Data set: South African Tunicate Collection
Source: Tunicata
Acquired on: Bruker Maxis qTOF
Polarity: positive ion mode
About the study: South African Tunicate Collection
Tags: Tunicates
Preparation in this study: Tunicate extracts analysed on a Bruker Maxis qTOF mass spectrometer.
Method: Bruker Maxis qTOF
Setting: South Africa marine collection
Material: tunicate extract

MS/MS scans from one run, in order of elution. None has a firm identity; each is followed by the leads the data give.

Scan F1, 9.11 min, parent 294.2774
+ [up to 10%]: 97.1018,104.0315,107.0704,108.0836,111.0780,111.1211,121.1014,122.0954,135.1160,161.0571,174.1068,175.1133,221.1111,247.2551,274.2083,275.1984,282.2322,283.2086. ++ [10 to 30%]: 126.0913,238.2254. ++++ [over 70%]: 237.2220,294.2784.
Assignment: Likely formula C19H35NO ([M+H]+, ion C19H36NO+). A better scan would help confirm this. Confidence 0.76.
Peaks: 294.2784: C19H36NO+ precursor | 237.2220: C16H29O+ loss of C3H7N | 135.1160: C10H15+ | 126.0913: C7H12NO+ | 122.0954: C8H12N+ | 121.1014: C9H13+ | 97.1018: C7H13+
Structure candidates for C19H35NO [M+H]+, most likely first: N-cyclopropylhexadec-9-enamide, CCCCCCC=CCCCCCCCC(=O)NC1CC1: 0.21 | hydroxy perhexiline, OC1CCC(C(CC2CCCCN2)C2CCCCC2)CC1: 0.05 | N-prop-2-enylhexadec-9-enamide, C=CCNC(=O)CCCCCCCC=CCCCCCC: 0.03 | something else: 0.71

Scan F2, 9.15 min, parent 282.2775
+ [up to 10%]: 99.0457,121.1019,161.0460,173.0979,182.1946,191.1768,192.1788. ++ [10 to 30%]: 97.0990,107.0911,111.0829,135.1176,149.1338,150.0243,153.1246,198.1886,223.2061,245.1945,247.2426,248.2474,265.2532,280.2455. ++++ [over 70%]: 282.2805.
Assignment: Tentative composition C18H36NO+.

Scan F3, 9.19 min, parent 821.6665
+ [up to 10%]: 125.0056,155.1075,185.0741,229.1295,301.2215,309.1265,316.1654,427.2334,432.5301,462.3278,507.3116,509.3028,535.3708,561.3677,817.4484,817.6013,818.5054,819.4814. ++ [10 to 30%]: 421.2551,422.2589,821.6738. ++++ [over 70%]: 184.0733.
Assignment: Tentative composition C45H94N2O8P+. A better scan would help confirm this. Confidence 0.50.
Peaks: 821.6738: C45H94N2O8P+ precursor | 184.0733: C5H15NO4P+ | 155.1075: C9H15O2+

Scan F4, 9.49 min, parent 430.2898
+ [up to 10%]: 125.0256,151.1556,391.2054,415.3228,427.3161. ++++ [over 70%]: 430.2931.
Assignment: Tentative composition C24H41NNaO4+. Another ion of the same compound would help confirm this.

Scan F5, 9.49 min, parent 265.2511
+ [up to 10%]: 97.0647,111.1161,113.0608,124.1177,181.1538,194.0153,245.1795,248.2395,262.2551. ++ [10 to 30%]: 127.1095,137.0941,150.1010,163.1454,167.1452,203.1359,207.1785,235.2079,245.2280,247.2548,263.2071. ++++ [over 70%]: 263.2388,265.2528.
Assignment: Tentative composition C18H33O+. A better scan would help confirm this.

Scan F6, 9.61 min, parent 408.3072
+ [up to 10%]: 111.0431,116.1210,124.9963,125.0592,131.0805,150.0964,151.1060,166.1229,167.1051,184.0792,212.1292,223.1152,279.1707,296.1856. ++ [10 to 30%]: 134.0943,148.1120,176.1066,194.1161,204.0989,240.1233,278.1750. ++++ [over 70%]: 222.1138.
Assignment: Likely formula C24H41NO4 ([M+H]+, ion C24H42NO4+). Confidence 0.82.
Peaks: 296.1856: C16H26NO4+ | 278.1750: C16H24NO3+ | 240.1233: C12H18NO4+ | 222.1138: C12H16NO3+ | 212.1292: C11H18NO3+ | 176.1066: C11H14NO+ | 166.1229: C10H16NO+ | 148.1120: C10H14N+ | 125.0592: C7H9O2+ | 111.0431: C6H7O2+

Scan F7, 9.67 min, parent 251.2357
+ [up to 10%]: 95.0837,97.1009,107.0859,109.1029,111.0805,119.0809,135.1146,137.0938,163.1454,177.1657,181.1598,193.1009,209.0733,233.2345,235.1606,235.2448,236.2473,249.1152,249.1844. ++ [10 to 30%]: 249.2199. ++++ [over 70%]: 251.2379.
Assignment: Composition C17H31O+; not identified further. A better scan would help confirm this.

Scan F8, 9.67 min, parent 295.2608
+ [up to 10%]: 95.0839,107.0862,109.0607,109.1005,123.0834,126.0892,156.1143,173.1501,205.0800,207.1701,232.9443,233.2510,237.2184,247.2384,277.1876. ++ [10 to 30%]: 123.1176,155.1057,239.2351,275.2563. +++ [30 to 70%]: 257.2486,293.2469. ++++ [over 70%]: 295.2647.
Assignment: Composition C19H35O2+; not identified further. A better scan would help confirm this. Confidence 0.91.
Peaks: 295.2647: C19H35O2+ precursor | 257.2486: C16H33O2+ loss of C3H2 | 155.1057: C9H15O2+ | 123.1176: C9H15+ | 109.1005: C8H13+ | 107.0862: C8H11+

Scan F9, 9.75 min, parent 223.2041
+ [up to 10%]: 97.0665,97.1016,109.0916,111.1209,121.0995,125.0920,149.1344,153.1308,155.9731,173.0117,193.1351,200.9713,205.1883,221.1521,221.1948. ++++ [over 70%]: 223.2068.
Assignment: Composition C15H27O+; not identified further. A better scan would help confirm this.

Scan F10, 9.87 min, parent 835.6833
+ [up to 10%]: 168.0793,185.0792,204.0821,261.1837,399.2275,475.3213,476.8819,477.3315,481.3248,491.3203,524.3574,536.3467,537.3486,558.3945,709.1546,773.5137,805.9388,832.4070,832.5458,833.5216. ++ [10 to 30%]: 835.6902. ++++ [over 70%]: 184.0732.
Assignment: Likely formula C46H95N2O8P ([M+H]+, ion C46H96N2O8P+). A better scan would help confirm this. Confidence 0.83.
Peaks: 835.6902: C46H96N2O8P+ precursor | 261.1837: C17H25O2+ | 204.0821: C15H10N+ | 184.0732: C5H15NO4P+ | 168.0793: C5H15NO3P+

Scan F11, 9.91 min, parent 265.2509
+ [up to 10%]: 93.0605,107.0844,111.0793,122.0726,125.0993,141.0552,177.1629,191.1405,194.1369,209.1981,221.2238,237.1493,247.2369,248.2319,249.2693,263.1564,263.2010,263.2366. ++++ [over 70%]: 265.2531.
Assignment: Tentative composition C18H33O+. A better scan would help confirm this.

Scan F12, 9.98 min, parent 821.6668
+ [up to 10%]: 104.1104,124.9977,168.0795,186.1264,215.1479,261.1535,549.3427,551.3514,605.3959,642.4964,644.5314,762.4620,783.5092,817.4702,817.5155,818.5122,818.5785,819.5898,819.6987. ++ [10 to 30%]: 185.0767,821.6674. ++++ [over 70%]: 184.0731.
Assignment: Likely formula C45H93N2O8P ([M+H]+, ion C45H94N2O8P+). A better scan would help confirm this. Confidence 0.75.
Peaks: 821.6674: C45H94N2O8P+ precursor | 184.0731: C5H15NO4P+ | 124.9977: C4HN2O3+

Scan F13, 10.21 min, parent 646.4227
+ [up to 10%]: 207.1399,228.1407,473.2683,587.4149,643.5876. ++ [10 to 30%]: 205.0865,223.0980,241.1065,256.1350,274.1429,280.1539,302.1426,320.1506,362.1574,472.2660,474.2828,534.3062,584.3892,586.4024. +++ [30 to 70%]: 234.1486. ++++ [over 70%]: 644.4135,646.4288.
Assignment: Tentative composition C35H61NNaO8+. A better scan would help confirm this. Confidence 0.52.
Peaks: 646.4288: C35H61NNaO8+ precursor | 584.3892: C33H55NNaO6+ loss of C2H6O2 | 534.3062: C27H45NNaO8+ | 474.2828: C25H41NNaO6+ | 472.2660: C25H39NNaO6+ | 362.1574: C17H25NNaO6+ | 320.1506: C17H22NO5+ | 256.1350: C16H18NO2+ | 223.0980: C12H15O4+ | 207.1399: C13H19O2+ | 205.0865: C12H13O3+

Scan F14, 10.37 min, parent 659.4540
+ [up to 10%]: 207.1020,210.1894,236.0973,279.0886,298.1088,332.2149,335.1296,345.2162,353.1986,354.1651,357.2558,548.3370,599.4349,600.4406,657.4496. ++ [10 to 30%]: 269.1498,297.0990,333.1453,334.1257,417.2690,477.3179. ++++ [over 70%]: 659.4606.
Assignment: Likely formula C36H64N2O7 ([M+Na]+, ion C36H64N2NaO7+). A better scan would help confirm this. Confidence 0.72.
Peaks: 659.4606: C36H64N2NaO7+ precursor | 477.3179: C26H46NaO6+ | 298.1088: C17H16NO4+ | 207.1020: C12H15O3+

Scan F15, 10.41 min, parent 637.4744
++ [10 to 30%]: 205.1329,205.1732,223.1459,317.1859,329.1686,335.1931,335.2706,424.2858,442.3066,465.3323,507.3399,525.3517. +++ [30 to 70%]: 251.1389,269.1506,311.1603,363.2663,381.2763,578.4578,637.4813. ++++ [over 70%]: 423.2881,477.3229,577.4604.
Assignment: Tentative composition C36H65N2O7+. Another ion of the same compound would help confirm this. Confidence 0.55.
Peaks: 637.4813: C36H65N2O7+ precursor | 577.4604: C34H61N2O5+ loss of C2H4O2 | 525.3517: C28H49N2O7+ | 507.3399: C28H47N2O6+ | 477.3229: C28H45O6+ | 465.3323: C26H45N2O5+ | 423.2881: C23H39N2O5+ | 381.2763: C21H37N2O4+ | 363.2663: C21H35N2O3+ | 335.2706: C20H35N2O2+ | 329.1686: C15H25N2O6+ | 317.1859: C18H25N2O3+ | 311.1603: C15H23N2O5+ | 269.1506: C13H21N2O4+ | 251.1389: C13H19N2O3+ | 223.1459: C12H19N2O2+ | 205.1329: C12H17N2O+

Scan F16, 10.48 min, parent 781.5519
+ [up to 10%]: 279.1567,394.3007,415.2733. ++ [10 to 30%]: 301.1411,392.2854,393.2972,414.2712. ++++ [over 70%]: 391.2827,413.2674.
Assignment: Tentative composition C44H79NO8P+. What was isolated is the M+1 isotope of that ion. Confidence 0.55.

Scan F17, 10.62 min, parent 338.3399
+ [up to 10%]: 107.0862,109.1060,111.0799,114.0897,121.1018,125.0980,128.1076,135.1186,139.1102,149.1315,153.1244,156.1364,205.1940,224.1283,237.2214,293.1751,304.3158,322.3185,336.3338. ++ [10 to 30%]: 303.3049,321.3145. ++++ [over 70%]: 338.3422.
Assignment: Probably FA 22:1 amide, C22H43NO, as [M+H]+. Confidence 0.75.
Peaks: 338.3422: C22H44NO+ precursor | 321.3145: C22H41O+ loss of NH3 | 303.3049: C22H39+ loss of H2O + NH3 | 237.2214: C16H29O+ | 149.1315: C11H17+ | 128.1076: C7H14NO+ | 121.1018: C9H13+ | 111.0799: C7H11O+ | 107.0862: C8H11+

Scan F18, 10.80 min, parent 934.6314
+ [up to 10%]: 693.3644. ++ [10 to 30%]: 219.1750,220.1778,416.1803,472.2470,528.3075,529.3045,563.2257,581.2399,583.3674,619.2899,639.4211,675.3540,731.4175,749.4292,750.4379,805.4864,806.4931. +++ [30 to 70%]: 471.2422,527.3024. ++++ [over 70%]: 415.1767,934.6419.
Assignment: Tentative composition C56H88NO10+. Another ion of the same compound would help confirm this. Confidence 0.80.
Peaks: 934.6419: C56H88NO10+ precursor | 805.4864: C48H69O10+ | 749.4292: C44H61O10+ | 693.3644: C40H53O10+ | 581.2399: C32H37O10+ | 527.3024: C31H43O7+ | 415.1767: C23H27O7+ | 219.1750: C15H23O+

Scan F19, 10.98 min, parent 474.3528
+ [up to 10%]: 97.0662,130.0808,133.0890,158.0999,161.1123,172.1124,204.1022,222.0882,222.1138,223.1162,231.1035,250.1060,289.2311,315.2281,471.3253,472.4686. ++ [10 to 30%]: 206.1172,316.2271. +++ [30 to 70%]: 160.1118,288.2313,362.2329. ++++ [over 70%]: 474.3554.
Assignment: By mass alone: 172.1124 C12H14N+, 97.0662 C6H9O+. Formula: undetermined. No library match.

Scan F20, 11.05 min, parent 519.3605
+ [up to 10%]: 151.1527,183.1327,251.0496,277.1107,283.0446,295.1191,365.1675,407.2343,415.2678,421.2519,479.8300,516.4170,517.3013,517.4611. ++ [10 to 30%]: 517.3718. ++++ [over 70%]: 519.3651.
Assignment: Tentative composition C29H52NaO6+. Another ion of the same compound would help confirm this.

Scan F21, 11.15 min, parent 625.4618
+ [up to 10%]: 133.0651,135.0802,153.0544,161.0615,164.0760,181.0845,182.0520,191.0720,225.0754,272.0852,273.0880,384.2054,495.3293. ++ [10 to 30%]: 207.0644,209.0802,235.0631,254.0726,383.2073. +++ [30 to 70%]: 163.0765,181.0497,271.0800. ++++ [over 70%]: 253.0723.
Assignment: Tentative composition C36H65O8+. Confidence 0.59.
Peaks: 495.3293: C28H47O7+ | 383.2073: C20H31O7+ | 271.0800: C12H15O7+ | 253.0723: C12H13O6+ | 209.0802: C11H13O4+ | 207.0644: C11H11O4+ | 191.0720: C11H11O3+ | 181.0497: C9H9O4+ | 163.0765: C10H11O2+ | 153.0544: C8H9O3+ | 135.0802: C9H11O+

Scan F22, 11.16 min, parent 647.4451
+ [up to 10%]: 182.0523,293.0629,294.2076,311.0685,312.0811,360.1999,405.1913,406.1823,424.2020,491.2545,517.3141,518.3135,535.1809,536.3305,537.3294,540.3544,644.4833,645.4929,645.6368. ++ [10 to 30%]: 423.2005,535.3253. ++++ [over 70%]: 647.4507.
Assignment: Tentative composition C36H64NaO8+. Confidence 0.57.
Peaks: 647.4507: C36H64NaO8+ precursor | 535.3253: C28H48NaO8+ | 517.3141: C28H46NaO7+ | 423.2005: C20H32NaO8+ | 405.1913: C20H30NaO7+ | 293.0629: C12H14NaO7+
